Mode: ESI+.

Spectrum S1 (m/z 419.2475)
86.0979 / 9%
98.0607 / 11% (C5H8NO+)
110.0716 / 7% (C5H8N3+)
112.0402 / 8% (C5H6NO2+)
116.0698 / 100% (C5H10NO2+)
117.0731 / 13%
120.0802 / 25% (C8H10N+)
128.1060 / 9% (C7H14NO+)
129.1012 / 7% (C6H13N2O+)
143.0817 / 47% (C6H11N2O2+)
144.0849 / 8%
155.1178 / 14% (C8H15N2O+)
161.0922 / 54% (C6H13N2O3+)
171.0751 / 90% (C7H11N2O3+)
173.1279 / 41% (C8H17N2O2+)
174.1290 / 10%
183.1105 / 9%
189.0863 / 44% (C7H13N2O4+)
231.1673 / 10%
242.1490 / 9% (C11H20N3O3+)
261.1206 / 14%
270.1460 / 11%
What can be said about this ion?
[M+H]+ of C18H34N4O7; a weak lead is CC(C)CC(NC(=O)C(NC(=O)C(NC(=O)C(N)CO)C(C)O)C(C)C)C(=O)O or something close to it. Estimated probability 0.51. Elutes at 3.1 min.
Possible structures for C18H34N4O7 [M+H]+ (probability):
CC(C)CC(NC(=O)C(NC(=O)C(NC(=O)C(N)CO)C(C)O)C(C)C)C(=O)O, p=0.22
CCC(C)C(NC(=O)C(NC(=O)C(NC(=O)C(N)CO)C(C)O)C(C)C)C(=O)O (in silico), p=0.04
not listed, p=0.74

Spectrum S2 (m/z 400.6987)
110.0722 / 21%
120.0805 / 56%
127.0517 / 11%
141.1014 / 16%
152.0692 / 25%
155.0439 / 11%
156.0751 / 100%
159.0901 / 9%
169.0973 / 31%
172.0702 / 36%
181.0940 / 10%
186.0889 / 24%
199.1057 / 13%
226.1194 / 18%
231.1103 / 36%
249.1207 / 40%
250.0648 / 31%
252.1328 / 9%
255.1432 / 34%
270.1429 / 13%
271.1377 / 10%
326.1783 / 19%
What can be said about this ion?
Fragments with one fitting formula: 172.0702 C6H10N3O3+, 120.0805 C8H10N+. Often a marker: 120.0805 (phenylalanine immonium); isomers are possible. Elutes at 3.1 min.

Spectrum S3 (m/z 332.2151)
84.0819 / 12%
86.0960 / 35% (C5H12N+)
93.0674 / 10%
95.0530 / 9%
101.0715 / 32% (C4H9N2O+)
105.0337 / 16% (C7H5O+)
110.0753 / 16%
110.0997 / 17%
112.1159 / 14%
120.0809 / 14% (C8H10N+)
128.1068 / 47% (C7H14NO+)
129.1028 / 20% (C6H13N2O+)
130.0865 / 10% (C6H12NO2+)
132.0824 / 17%
136.0388 / 10% (C7H6NO2+)
136.0727 / 29%
138.0935 / 21%
141.0692 / 10% (C11H9+)
156.0748 / 29%
173.1270 / 100% (C8H17N2O2+)
181.0602 / 12% (C8H9N2O3+)
313.1137 / 13%
Best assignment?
Ion C15H30N3O5+, likely [M+H]+ of C15H29N3O5; structure open. This scan alone may not settle the call. Estimated probability 0.83. Elutes at 3.0 min.
Possible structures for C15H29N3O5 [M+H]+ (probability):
Thr-Val-Ile, CCC(C)C(NC(=O)C(NC(=O)C(N)C(C)O)C(C)C)C(=O)O, p=0.15
Thr-Val-Leu, CC(C)CC(NC(=O)C(NC(=O)C(N)C(C)O)C(C)C)C(=O)O, p=0.14
not listed, p=0.71

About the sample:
Listed for the study as a whole: Homo sapiens, Bacteria
Instrument: Orbitrap Fusion
Preparation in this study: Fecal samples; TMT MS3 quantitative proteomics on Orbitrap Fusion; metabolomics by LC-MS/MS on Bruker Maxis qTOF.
Study: UC Severity Multiomics MSV000082094
